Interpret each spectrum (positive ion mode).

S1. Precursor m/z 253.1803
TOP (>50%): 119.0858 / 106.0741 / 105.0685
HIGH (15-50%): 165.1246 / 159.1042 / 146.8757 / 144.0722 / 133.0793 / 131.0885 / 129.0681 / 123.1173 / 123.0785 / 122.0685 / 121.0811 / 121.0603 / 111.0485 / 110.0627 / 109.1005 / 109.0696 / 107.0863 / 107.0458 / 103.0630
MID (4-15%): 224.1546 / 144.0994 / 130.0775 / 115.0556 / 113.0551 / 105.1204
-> Ion formula C15H25O3+; adduct and structure open. Much of the strong signal is not assigned to this ion. Elutes at 33.3 min.

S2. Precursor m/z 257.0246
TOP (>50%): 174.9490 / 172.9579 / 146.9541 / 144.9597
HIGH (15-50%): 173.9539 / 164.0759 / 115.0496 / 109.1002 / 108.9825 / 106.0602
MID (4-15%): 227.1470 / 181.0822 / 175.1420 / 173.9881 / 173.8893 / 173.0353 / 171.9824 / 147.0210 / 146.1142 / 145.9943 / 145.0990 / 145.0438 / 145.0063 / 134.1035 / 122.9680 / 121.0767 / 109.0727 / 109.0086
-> Likely inorganic or metal-containing ion. Confidence 0.80. Elutes at 33.2 min.

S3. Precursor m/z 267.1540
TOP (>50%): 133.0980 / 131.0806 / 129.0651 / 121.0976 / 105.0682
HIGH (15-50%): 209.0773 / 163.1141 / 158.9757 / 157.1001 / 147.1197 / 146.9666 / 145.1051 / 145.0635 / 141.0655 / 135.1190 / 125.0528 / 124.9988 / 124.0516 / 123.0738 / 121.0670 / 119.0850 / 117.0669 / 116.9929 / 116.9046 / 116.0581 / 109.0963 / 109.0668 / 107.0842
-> Small ions: 119.0850 C9H11+. Elutes at 33.1 min.

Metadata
Listed for the study as a whole: rat, mouse
Mass spectrometer: 6530 QTOF/MS
Preparation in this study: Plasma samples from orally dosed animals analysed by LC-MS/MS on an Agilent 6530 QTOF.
This injection: material: plasma
Dataset: sildenafil oral dosing in vivo data at rat, mouse
Tags: sildenafil, in vivo, oral dosing, rat, mouse
